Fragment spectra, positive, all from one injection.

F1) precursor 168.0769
- 95.0604 / 100.0 "C5H7N2+"
- 168.0768 / 69.8 "C7H10N3O2+ precursor"
- 105.9631 / 27.3
- 124.0872 / 13.8 "C6H10N3+"
- 107.9600 / 13.7
- 84.9598 / 7.7
- 96.0637 / 5.5
- 149.9530 / 4.1
- 128.0195 / 2.7
- 89.0598 / 2.7
- 107.0605 / 2.5
Call: Tentatively Spinacine, O=C(O)C1Cc2[nH]cnc2CN1 (C7H9N3O2, [M+H]+). This scan alone may not settle the call. (p = 0.53). Eluted at 0.6 min.
Candidates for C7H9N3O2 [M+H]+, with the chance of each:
  Spinacine, O=C(O)C1Cc2[nH]cnc2CN1, p=0.53
  O=C(O)C1NCCc2[nH]cnc21, p=0.06
  other, p=0.41

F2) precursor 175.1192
- 70.0654 / 100.0 "C4H8N+"
- 159.0764 / 87.3
- 113.0710 / 57.9 "C5H9N2O+"
- 175.1192 / 46.9 "C6H15N4O2+ precursor"
- 116.0708 / 43.6 "C5H10NO2+ from *CCCC(N)C(=O)O"
- 60.0560 / 36.5
- 115.0867 / 20.6 "C5H11N2O+"
- 128.9509 / 16.0
- 158.0923 / 13.0 "C6H12N3O2+"
- 130.0977 / 12.4 "C5H12N3O+"
- 114.0552 / 11.7 "C5H8NO2+"
- 106.9920 / 9.7
- 125.0028 / 7.8
- 87.0441 / 6.0 "C4H7O2+"
- 135.9456 / 5.5
- 158.0029 / 4.4
- 146.9616 / 3.6
- 55.9349 / 3.2
Call: Likely Arginine, NC(N)=NCCCC(N)C(=O)O (C6H14N4O2, [M+H]+). Class: Carboxylic acids and derivatives. (p = 0.72). Eluted at 0.6 min.
Candidates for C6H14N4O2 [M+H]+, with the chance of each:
  Arginine, NC(N)=NCCCC(N)C(=O)O, p=0.72
  other, p=0.28

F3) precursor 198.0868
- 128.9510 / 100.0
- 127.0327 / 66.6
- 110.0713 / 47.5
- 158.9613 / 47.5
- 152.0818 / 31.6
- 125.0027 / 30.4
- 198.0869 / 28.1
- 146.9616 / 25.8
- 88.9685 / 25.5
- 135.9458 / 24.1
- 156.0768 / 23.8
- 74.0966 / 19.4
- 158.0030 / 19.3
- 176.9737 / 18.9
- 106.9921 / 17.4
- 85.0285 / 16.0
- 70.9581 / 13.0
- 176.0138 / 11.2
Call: Best ion formula, uncertain: C8H12N3O3+. The call may need more than this one scan. Some main peaks are unassigned, so the spectrum may be mixed. Eluted at 0.7 min.

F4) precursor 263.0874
- 130.0502 / 100.0 "C5H8NO3+"
- 204.0869 / 47.7 "C8H14NO5+"
- 246.0973 / 13.3
- 164.9302 / 13.1
- 168.0656 / 11.0 "C8H10NO3+"
- 100.0392 / 7.4 "C4H6NO2+"
- 222.0972 / 6.4
- 102.0550 / 5.7 "C4H8NO2+"
- 186.0765 / 5.5 "C8H12NO4+"
- 228.0866 / 4.9
- 56.0500 / 4.7 "C3H6N+"
- 131.0536 / 4.4
- 69.0338 / 4.2 "C4H5O+"
- 210.0764 / 4.1
- 263.0871 / 3.4 "C9H15N2O7+ precursor"
- 60.0449 / 3.2
- 217.0819 / 3.0
- 205.0905 / 2.1
Call: Best ion formula, uncertain: C9H15N2O7+. Class: Carboxylic acids and derivatives. (p = 0.67). Eluted at 0.7 min.

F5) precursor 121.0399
- 121.0398 / 100.0 "C6H5N2O+ precursor"
- 93.0448 / 32.5 "C5H5N2+"
- 79.0181 / 15.4 "C5H3O+"
- 61.0401 / 11.8
- 70.0129 / 7.6
- 74.0603 / 6.2
- 56.0500 / 3.9
- 56.9653 / 3.5
- 88.0231 / 2.9
- 102.0550 / 1.9
- 94.0481 / 1.6
- 66.0342 / 1.3
- 59.0496 / 1.1
- 97.0077 / 1.0
- 84.9598 / 0.9
- 61.0077 / 0.8
- 107.0731 / 0.7
- 78.9972 / 0.7
Call: Tentatively Urocanic acid, O=C(O)C=Cc1cnc[nH]1 (C6H6N2O2, [M+H-H2O]+). (p = 0.61). Eluted at 0.7 min.
Candidates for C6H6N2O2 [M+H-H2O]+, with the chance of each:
  Urocanic acid, O=C(O)C=Cc1cnc[nH]1, p=0.61
  other, p=0.39

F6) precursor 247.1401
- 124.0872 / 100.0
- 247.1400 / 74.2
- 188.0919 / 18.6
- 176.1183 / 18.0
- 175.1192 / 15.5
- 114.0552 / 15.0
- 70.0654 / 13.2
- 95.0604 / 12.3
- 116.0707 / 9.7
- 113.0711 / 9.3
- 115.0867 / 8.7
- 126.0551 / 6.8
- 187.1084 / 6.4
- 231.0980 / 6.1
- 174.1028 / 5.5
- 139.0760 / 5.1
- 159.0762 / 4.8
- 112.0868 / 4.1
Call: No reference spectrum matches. Candidate ion formulas, none certain: C9H19N4O4+ (score 0.16, explains 80%). Small ions: 116.0707 C5H10NO2+, 115.0867 C5H11N2O+, 114.0552 C5H8NO2+, 113.0711 C5H9N2O+, 95.0604 C5H7N2+, 70.0654 C4H8N+. Eluted at 0.7 min.

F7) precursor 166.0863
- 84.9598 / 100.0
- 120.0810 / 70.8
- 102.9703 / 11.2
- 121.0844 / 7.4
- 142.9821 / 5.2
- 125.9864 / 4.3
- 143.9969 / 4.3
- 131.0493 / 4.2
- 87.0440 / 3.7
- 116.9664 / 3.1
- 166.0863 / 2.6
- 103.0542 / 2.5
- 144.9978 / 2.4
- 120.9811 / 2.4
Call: The ion is C9H12NO2+. This scan alone may not settle the call. Some main peaks are unassigned, so the spectrum may be mixed. Eluted at 1.4 min.

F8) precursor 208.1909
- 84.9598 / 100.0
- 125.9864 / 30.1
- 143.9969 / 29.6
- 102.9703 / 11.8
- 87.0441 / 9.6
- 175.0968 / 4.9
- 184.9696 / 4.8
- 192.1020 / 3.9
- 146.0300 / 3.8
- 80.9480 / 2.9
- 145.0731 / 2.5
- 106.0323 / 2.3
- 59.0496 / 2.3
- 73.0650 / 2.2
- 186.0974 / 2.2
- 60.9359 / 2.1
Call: Best ion formula, uncertain: C10H26NO3+. The call may need more than this one scan. Some main peaks are unassigned, so the spectrum may be mixed. Eluted at 3.7 min.

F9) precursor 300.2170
- 76.0395 / 100.0 "C2H6NO2+"
- 89.0597 / 80.4
- 133.0862 / 33.0
- 189.1644 / 25.0 "C14H21+"
- 186.9127 / 21.7
- 207.1750 / 20.5 "C14H23O+"
- 283.1755 / 19.9
- 109.1015 / 17.6 "C8H13+"
- 95.0858 / 16.9 "C7H11+"
- 164.9306 / 15.4
- 282.2068 / 15.1 "C16H28NO3+"
- 177.1123 / 14.3
- 81.0701 / 13.3 "C6H9+"
- 219.1375 / 12.6 "C14H19O2+"
- 107.0856 / 10.5 "C8H11+"
- 121.1017 / 9.9 "C9H13+"
- 123.1172 / 8.4 "C9H15+"
- 236.2004 / 7.6 "C15H26NO+"
Call: A weak lead: FA 14:1;O amide of glycine, C16H29NO4, [M+H]+. (p = 0.74). Eluted at 3.9 min.

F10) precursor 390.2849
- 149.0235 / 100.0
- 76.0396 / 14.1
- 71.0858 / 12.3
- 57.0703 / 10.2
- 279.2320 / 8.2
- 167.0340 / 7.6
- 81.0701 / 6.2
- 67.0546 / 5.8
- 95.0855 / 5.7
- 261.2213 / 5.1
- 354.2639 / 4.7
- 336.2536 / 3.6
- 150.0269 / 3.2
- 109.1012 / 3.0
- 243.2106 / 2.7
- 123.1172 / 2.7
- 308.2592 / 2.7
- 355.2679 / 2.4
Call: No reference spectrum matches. Formula: undetermined. Small ions: 95.0855 C7H11+, 81.0701 C6H9+, 76.0396 C2H6NO2+, 71.0858 C5H11+, 67.0546 C5H7+, 57.0703 C4H9+. Eluted at 4.4 min.

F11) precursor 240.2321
- 240.2322 / 100.0 "C15H30NO+ precursor"
- 100.1121 / 18.4 "C6H14N+"
- 73.0286 / 6.8
- 89.0598 / 6.7
- 95.0856 / 6.6 "C7H11+"
- 83.0855 / 6.6 "C6H11+"
- 167.1543 / 6.2
- 109.1013 / 5.9 "C8H13+"
- 195.1232 / 5.0
- 57.0703 / 3.9 "C4H9+"
- 198.2221 / 3.6 "C13H28N+"
- 126.1278 / 3.3 "C8H16N+"
- 69.0702 / 3.3 "C5H9+"
- 85.1012 / 3.2 "C6H13+"
- 97.1013 / 3.0 "C7H13+"
- 101.1155 / 2.6
- 81.0701 / 2.5 "C6H9+"
- 123.0806 / 2.4 "C8H11O+"
Call: Likely formula C15H29NO ([M+H]+, ion C15H30NO+). (p = 0.73). Eluted at 5.0 min.

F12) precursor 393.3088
- 393.3087 / 100.0 "C21H42N2NaO3+ precursor"
- 126.0528 / 56.6 "C4H9NNaO2+"
- 335.3029 / 53.4 "C19H40N2NaO+"
- 290.2456 / 33.6 "C17H33NNaO+"
- 268.2632 / 22.9 "C17H34NO+"
- 149.0237 / 21.0
- 336.3068 / 14.1
- 150.0268 / 13.0
- 291.2483 / 11.4
- 195.1228 / 7.3
- 89.0598 / 7.0
- 183.1739 / 6.1 "C12H23O+"
- 269.2688 / 5.4
- 151.0971 / 5.3
- 155.0666 / 5.2
Call: Likely Myristamidopropyl betaine, CCCCCCCCCCCCCC(=O)NCCC[N+](C)(C)CC(=O)[O-] or a close isomer (C21H42N2O3, [M+Na]+). Class: Carboxylic acids and derivatives. (p = 0.70). Eluted at 5.6 min.
Candidates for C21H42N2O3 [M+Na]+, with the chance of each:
  Myristamidopropyl betaine, CCCCCCCCCCCCCC(=O)NCCC[N+](C)(C)CC(=O)[O-], p=0.70
  other, p=0.30

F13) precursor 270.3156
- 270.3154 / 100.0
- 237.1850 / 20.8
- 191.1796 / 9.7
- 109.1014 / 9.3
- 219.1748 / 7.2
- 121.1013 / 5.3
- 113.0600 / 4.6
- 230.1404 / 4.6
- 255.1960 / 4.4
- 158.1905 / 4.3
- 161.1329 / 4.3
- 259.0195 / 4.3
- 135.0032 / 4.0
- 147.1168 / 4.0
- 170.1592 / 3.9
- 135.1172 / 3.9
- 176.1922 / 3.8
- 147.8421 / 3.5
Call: Best ion formula, uncertain: C18H40N+. The call may need more than this one scan. Eluted at 5.6 min.

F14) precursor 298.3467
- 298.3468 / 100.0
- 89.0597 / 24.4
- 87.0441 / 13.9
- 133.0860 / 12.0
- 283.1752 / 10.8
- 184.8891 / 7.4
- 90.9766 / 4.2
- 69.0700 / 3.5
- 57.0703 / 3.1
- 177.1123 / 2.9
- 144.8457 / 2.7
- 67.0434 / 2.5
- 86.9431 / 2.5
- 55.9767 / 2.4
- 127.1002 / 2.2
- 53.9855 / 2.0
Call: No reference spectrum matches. Formula: undetermined. Small ions: 89.0597 C4H9O2+, 87.0441 C4H7O2+, 69.0700 C5H9+, 57.0703 C4H9+. Eluted at 6.0 min.

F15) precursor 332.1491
- 149.0598 / 100.0 "C9H9O2+"
- 128.9538 / 60.9
- 98.9843 / 21.7
- 105.0338 / 11.2 "C7H5O+"
- 223.0640 / 9.9
- 224.0633 / 8.1
- 119.0860 / 7.8 "C9H11+"
- 108.1233 / 5.7
- 137.1329 / 5.4 "C10H17+"
- 109.1014 / 5.3 "C8H13+"
- 212.2388 / 5.2
- 74.9432 / 5.1
- 169.8891 / 5.0
Call: Best ion formula, uncertain: C18H22NO5+. (p = 0.84). Eluted at 6.1 min.

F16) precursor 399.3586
- 296.2948 / 100.0 "C19H38NO+"
- 297.2980 / 19.4
- 128.9537 / 14.0
- 64.9778 / 3.3
- 57.0703 / 3.0
- 71.0859 / 2.4
Call: Likely pendecamaine, CCCCCCCCCCCCCCCC(=O)NCCC[N+](C)(C)CC(=O)[O-] or a close isomer (C23H46N2O3, [M+H]+). Class: Carboxylic acids and derivatives. (p = 0.79). Eluted at 6.1 min.
Candidates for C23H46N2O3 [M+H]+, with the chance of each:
  pendecamaine, CCCCCCCCCCCCCCCC(=O)NCCC[N+](C)(C)CC(=O)[O-], p=0.79
  other, p=0.21

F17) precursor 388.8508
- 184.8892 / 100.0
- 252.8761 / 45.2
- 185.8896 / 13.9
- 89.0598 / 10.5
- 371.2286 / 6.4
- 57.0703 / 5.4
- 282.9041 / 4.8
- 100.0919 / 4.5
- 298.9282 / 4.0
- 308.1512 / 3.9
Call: Reads as inorganic or metal-containing ion. (p = 0.80). Eluted at 7.1 min.

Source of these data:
MS platform: Q Exactive
Study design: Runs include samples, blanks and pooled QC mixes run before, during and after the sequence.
Dataset: Laboratory UC Berkeley Metabolomics
